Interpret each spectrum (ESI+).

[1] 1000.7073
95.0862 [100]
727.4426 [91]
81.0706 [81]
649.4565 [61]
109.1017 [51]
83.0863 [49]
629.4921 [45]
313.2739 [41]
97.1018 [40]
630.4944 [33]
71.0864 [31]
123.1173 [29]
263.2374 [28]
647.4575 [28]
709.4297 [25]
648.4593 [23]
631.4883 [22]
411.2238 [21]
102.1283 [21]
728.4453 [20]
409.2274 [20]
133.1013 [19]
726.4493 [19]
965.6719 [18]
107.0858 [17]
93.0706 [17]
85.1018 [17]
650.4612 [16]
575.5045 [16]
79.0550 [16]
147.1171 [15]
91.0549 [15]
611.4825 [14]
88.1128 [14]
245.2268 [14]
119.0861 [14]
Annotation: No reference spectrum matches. No confident formula. Precursor loses H2O + NH3 to 965.6719. Small ions: 119.0861 C9H11+, 109.1017 C8H13+, 102.1283 C6H16N+, 97.1018 C7H13+, 95.0862 C7H11+, 93.0706 C7H9+, 91.0549 C7H7+, 88.1128 C5H14N+, 85.1018 C6H13+, 83.0863 C6H11+, 81.0706 C6H9+, 79.0550 C6H7+, 71.0864 C5H11+. Retention 15.0 min.

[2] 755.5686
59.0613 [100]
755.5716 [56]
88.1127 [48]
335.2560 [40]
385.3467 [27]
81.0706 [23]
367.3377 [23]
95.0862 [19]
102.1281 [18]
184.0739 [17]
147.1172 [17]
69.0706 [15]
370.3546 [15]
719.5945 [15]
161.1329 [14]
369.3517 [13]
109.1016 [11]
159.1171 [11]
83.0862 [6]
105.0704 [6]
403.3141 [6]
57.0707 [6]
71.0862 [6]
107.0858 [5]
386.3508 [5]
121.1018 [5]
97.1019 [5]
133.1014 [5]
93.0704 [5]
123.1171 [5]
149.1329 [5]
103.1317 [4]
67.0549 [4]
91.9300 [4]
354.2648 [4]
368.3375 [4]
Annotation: Tentative composition C49H80KO3+. Another ion of the same compound would help confirm this. Retention 15.0 min.

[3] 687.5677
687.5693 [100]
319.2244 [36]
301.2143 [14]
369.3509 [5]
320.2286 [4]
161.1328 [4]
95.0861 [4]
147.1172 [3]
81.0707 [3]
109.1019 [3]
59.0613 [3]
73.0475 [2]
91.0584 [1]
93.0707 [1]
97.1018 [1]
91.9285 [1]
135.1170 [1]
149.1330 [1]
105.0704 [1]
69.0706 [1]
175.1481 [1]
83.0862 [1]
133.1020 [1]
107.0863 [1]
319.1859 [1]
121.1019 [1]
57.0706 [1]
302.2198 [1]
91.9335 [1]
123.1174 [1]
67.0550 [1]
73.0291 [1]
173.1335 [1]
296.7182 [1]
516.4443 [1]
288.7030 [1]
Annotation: Tentative composition C45H76NaO3+. (p = 0.73). Retention 15.0 min.
Peak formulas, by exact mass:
687.5693 precursor
319.2244 C18H32NaO3+
301.2143 C18H30NaO2+
161.1328 C12H17+
147.1172 C11H15+
109.1019 C8H13+
95.0861 C7H11+
81.0707 C6H9+

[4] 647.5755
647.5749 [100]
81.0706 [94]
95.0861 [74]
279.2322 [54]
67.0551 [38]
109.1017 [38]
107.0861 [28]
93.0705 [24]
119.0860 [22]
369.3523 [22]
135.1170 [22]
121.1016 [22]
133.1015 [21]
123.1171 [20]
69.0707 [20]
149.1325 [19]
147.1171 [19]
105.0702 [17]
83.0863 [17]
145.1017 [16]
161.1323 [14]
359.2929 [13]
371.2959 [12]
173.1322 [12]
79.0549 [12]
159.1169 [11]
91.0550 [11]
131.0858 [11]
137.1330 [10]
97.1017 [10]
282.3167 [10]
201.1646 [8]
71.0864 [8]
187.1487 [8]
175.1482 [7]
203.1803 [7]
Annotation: A weak lead: CE 18:3, C45H74O2, [M+H]+. (p = 0.58). Retention 15.0 min.
Peak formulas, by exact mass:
647.5749 precursor
371.2959 C25H39O2+
369.3523 C27H45+
359.2929 C24H39O2+
279.2322 C18H31O2+
203.1803 C15H23+
201.1646 C15H21+
187.1487 C14H19+
175.1482 C13H19+
173.1322 C13H17+
161.1323 C12H17+
159.1169 C12H15+
149.1325 C11H17+
147.1171 C11H15+
145.1017 C11H13+
137.1330 C10H17+
135.1170 C10H15+
133.1015 C10H13+
131.0858 C10H11+
123.1171 C9H15+
121.1016 C9H13+
119.0860 C9H11+
109.1017 C8H13+
107.0861 C8H11+
105.0702 C8H9+
97.1017 C7H13+
95.0861 C7H11+
93.0705 C7H9+
91.0550 C7H7+
83.0863 C6H11+
81.0706 C6H9+
79.0549 C6H7+
71.0864 C5H11+
69.0707 C5H9+
67.0551 C5H7+

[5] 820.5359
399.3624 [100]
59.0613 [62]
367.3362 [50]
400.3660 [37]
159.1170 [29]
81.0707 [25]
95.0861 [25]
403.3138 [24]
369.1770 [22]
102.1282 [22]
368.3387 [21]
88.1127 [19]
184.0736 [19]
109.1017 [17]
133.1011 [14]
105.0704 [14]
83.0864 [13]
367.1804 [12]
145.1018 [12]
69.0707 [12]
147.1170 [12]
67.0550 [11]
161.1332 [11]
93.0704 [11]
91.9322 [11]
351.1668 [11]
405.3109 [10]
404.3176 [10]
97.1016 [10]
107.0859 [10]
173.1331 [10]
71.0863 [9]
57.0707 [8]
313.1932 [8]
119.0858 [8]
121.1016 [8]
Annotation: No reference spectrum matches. No confident formula. Small ions: 161.1332 C12H17+, 145.1018 C11H13+, 109.1017 C8H13+, 105.0704 C8H9+, 102.1282 C6H16N+, 97.1016 C7H13+, 95.0861 C7H11+, 93.0704 C7H9+, 88.1127 C5H14N+, 83.0864 C6H11+, 81.0707 C6H9+, 71.0863 C5H11+, 69.0707 C5H9+, 67.0550 C5H7+, 59.0613 C2H7N2+, 57.0707 C4H9+. Retention 15.0 min.

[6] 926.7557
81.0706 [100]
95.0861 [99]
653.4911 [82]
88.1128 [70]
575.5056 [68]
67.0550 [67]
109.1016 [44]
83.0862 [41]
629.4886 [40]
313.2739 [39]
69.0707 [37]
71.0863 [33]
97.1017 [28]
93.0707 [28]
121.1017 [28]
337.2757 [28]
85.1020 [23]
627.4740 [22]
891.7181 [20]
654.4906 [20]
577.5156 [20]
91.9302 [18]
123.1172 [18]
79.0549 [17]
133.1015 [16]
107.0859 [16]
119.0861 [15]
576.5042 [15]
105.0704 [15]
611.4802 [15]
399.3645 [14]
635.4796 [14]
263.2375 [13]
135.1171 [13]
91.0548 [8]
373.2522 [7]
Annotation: Tentative composition C61H100NO5+. Another ion of the same compound would help confirm this. (p = 0.68). Retention 15.1 min.
Peak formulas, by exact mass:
654.4906 C44H64NO3+
653.4911 C45H65O3+
611.4802 C43H63O2+
576.5042 C36H66NO4+
575.5056 C37H67O4+
399.3645 C28H47O+
373.2522 C27H33O+
337.2757 C21H37O3+
313.2739 C19H37O3+
263.2375 C18H31O+
135.1171 C10H15+
133.1015 C10H13+
123.1172 C9H15+
121.1017 C9H13+
119.0861 C9H11+
109.1016 C8H13+
107.0859 C8H11+
105.0704 C8H9+
97.1017 C7H13+
95.0861 C7H11+
93.0707 C7H9+
91.0548 C7H7+
88.1128 C5H14N+
85.1020 C6H13+
83.0862 C6H11+
81.0706 C6H9+
79.0549 C6H7+
71.0863 C5H11+
69.0707 C5H9+
67.0550 C5H7+

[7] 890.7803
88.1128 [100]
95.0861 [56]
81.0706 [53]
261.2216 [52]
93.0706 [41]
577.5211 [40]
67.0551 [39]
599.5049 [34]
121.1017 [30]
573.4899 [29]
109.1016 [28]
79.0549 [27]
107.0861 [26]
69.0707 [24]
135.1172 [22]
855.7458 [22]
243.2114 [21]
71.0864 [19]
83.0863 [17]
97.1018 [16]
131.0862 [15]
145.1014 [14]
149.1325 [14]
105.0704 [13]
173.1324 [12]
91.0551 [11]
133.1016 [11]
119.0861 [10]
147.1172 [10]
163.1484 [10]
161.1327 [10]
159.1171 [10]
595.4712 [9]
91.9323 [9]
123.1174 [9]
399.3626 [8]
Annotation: Tentative composition C55H104NO7+. (p = 0.86). Retention 15.0 min.
Peak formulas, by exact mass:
855.7458 C55H99O6+ (H2O + NH3 lost)
577.5211 C37H69O4+
573.4899 C37H65O4+
399.3626 C28H47O+
261.2216 C18H29O+
243.2114 C18H27+
173.1324 C13H17+
163.1484 C12H19+
161.1327 C12H17+
159.1171 C12H15+
149.1325 C11H17+
147.1172 C11H15+
145.1014 C11H13+
135.1172 C10H15+
133.1016 C10H13+
131.0862 C10H11+
123.1174 C9H15+
121.1017 C9H13+
119.0861 C9H11+
109.1016 C8H13+
107.0861 C8H11+
105.0704 C8H9+
97.1018 C7H13+
95.0861 C7H11+
93.0706 C7H9+
91.0551 C7H7+
83.0863 C6H11+
81.0706 C6H9+
79.0549 C6H7+
71.0864 C5H11+
69.0707 C5H9+
67.0551 C5H7+

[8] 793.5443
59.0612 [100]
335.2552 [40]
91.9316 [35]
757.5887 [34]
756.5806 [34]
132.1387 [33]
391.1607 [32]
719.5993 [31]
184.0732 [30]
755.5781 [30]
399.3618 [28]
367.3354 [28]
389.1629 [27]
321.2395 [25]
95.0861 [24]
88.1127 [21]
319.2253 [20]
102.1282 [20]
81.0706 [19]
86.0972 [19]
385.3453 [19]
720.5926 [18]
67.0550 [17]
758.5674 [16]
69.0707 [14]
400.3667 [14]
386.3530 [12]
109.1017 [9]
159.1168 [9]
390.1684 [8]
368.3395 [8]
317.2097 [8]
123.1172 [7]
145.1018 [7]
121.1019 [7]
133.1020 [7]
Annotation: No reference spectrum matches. No confident formula. Small ions: 133.1020 C10H13+, 132.1387 C7H18NO+, 121.1019 C9H13+, 109.1017 C8H13+, 102.1282 C6H16N+, 95.0861 C7H11+, 88.1127 C5H14N+, 86.0972 C5H12N+, 81.0706 C6H9+, 69.0707 C5H9+, 67.0550 C5H7+, 59.0612 C2H7N2+. Retention 15.1 min.

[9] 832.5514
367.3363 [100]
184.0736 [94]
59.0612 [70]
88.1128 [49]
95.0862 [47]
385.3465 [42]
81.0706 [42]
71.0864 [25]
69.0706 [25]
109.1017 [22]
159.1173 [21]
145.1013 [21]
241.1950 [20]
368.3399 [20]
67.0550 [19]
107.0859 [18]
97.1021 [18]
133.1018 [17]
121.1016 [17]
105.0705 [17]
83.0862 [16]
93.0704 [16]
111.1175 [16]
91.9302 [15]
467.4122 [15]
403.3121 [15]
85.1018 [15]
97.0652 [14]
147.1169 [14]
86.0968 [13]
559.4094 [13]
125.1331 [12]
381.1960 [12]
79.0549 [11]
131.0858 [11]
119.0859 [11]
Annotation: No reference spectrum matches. No confident formula. Small ions: 133.1018 C10H13+, 125.1331 C9H17+, 111.1175 C8H15+, 109.1017 C8H13+, 105.0705 C8H9+, 97.1021 C7H13+, 95.0862 C7H11+, 93.0704 C7H9+, 88.1128 C5H14N+, 86.0968 C5H12N+, 85.1018 C6H13+, 83.0862 C6H11+, 81.0706 C6H9+, 79.0549 C6H7+, 71.0864 C5H11+, 69.0706 C5H9+, 67.0550 C5H7+, 59.0612 C2H7N2+. Retention 15.0 min.

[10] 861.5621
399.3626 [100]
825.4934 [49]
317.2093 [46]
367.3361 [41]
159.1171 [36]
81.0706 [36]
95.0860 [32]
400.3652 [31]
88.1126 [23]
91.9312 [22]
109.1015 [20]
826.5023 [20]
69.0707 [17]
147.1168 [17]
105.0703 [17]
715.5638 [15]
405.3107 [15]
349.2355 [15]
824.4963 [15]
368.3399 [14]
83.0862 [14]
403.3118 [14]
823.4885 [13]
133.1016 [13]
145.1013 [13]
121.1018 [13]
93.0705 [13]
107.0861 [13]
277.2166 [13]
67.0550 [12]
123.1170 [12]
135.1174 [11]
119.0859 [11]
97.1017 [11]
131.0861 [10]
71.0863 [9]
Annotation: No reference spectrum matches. No confident formula. Small ions: 131.0861 C10H11+, 121.1018 C9H13+, 107.0861 C8H11+, 105.0703 C8H9+, 97.1017 C7H13+, 95.0860 C7H11+, 93.0705 C7H9+, 88.1126 C5H14N+, 83.0862 C6H11+, 81.0706 C6H9+, 71.0863 C5H11+, 69.0707 C5H9+, 67.0550 C5H7+. Retention 15.0 min.

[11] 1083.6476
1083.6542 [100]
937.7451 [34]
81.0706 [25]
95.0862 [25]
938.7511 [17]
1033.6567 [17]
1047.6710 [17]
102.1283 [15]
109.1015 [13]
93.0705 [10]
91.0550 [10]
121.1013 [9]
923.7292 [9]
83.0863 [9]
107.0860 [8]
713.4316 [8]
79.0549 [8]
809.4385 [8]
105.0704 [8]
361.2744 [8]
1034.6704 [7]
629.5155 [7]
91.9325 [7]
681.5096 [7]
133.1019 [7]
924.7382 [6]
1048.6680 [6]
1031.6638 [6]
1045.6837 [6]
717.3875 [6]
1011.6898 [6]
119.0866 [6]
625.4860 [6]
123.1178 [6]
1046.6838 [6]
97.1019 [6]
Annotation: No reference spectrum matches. No confident formula. Precursor loses HCl to 1047.6710. Small ions: 133.1019 C10H13+, 123.1178 C9H15+, 119.0866 C9H11+, 107.0860 C8H11+, 105.0704 C8H9+, 102.1283 C6H16N+, 97.1019 C7H13+, 95.0862 C7H11+, 93.0705 C7H9+, 91.0550 C7H7+, 83.0863 C6H11+, 81.0706 C6H9+, 79.0549 C6H7+. Retention 15.1 min.

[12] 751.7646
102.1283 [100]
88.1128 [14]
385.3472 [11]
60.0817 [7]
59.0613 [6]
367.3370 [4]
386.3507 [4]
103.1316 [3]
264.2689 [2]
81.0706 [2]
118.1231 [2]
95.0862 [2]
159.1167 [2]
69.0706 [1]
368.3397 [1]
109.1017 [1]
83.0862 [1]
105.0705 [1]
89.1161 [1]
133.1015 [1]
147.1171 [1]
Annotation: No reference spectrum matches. Formula candidates: C48H99N2O3+ 0.15. Small ions: 102.1283 C6H16N+, 88.1128 C5H14N+, 60.0817 C3H10N+, 59.0613 C2H7N2+. Retention 15.0 min.

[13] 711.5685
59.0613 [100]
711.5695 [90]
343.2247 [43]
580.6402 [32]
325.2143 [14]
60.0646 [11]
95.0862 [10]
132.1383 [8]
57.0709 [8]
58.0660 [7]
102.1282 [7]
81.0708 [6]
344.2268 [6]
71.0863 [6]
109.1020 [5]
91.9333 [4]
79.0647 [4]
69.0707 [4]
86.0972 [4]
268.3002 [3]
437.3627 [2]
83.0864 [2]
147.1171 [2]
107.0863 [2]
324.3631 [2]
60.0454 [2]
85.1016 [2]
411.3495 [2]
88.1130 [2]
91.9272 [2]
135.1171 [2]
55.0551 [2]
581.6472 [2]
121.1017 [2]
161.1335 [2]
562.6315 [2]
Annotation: Tentative composition C47H76NaO3+. Retention 15.0 min.

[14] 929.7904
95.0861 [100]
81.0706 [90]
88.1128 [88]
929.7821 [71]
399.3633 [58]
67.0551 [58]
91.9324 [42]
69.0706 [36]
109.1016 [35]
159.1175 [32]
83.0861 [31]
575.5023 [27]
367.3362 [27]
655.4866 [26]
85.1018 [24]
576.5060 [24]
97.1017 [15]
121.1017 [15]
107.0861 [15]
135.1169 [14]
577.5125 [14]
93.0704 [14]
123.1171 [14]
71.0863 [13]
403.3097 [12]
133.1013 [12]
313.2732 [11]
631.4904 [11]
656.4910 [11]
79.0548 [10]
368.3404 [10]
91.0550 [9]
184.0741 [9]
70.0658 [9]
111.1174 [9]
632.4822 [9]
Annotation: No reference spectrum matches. No confident formula. Small ions: 121.1017 C9H13+, 111.1174 C8H15+, 109.1016 C8H13+, 107.0861 C8H11+, 97.1017 C7H13+, 95.0861 C7H11+, 93.0704 C7H9+, 91.0550 C7H7+, 88.1128 C5H14N+, 85.1018 C6H13+, 83.0861 C6H11+, 81.0706 C6H9+, 79.0548 C6H7+, 71.0863 C5H11+, 70.0658 C4H8N+, 69.0706 C5H9+, 67.0551 C5H7+. Retention 15.1 min.

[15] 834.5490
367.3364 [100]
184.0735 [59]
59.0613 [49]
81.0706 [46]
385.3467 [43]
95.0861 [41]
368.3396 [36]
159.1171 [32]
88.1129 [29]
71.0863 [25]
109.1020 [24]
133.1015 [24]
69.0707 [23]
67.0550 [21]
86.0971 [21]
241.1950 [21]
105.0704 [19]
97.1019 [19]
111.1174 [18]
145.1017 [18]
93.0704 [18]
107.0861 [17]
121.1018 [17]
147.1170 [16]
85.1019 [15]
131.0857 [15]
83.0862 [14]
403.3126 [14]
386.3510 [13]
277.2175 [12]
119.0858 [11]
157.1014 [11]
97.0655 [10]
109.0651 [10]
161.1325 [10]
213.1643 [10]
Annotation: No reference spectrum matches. No confident formula. Small ions: 121.1018 C9H13+, 111.1174 C8H15+, 109.1020 C8H13+, 107.0861 C8H11+, 105.0704 C8H9+, 97.1019 C7H13+, 95.0861 C7H11+, 93.0704 C7H9+, 88.1129 C5H14N+, 86.0971 C5H12N+, 85.1019 C6H13+, 83.0862 C6H11+, 81.0706 C6H9+, 71.0863 C5H11+, 69.0707 C5H9+, 67.0550 C5H7+, 59.0613 C2H7N2+. Retention 15.0 min.

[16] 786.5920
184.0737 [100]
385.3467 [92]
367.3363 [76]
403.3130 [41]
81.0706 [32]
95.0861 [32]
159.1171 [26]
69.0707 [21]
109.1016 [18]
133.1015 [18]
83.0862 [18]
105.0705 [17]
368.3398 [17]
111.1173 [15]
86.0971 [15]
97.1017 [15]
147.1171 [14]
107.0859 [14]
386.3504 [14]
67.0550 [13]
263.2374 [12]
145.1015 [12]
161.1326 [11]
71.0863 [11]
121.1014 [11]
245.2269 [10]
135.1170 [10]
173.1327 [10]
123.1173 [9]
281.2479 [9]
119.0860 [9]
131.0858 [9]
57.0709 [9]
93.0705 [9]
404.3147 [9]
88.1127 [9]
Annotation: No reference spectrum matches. No confident formula. Small ions: 123.1173 C9H15+, 119.0860 C9H11+, 111.1173 C8H15+, 109.1016 C8H13+, 107.0859 C8H11+, 105.0705 C8H9+, 97.1017 C7H13+, 95.0861 C7H11+, 93.0705 C7H9+, 88.1127 C5H14N+, 86.0971 C5H12N+, 83.0862 C6H11+, 81.0706 C6H9+, 71.0863 C5H11+, 69.0707 C5H9+, 67.0550 C5H7+, 57.0709 C4H9+. Retention 15.0 min.

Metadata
Sample origin: Homo sapiens
Instrument: Q-Exactive
Preparation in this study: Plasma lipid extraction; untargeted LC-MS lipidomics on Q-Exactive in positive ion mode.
Method: positive mode LC-MS, Q-Exactive
Clinical group: normal control
Material: plasma
Dataset: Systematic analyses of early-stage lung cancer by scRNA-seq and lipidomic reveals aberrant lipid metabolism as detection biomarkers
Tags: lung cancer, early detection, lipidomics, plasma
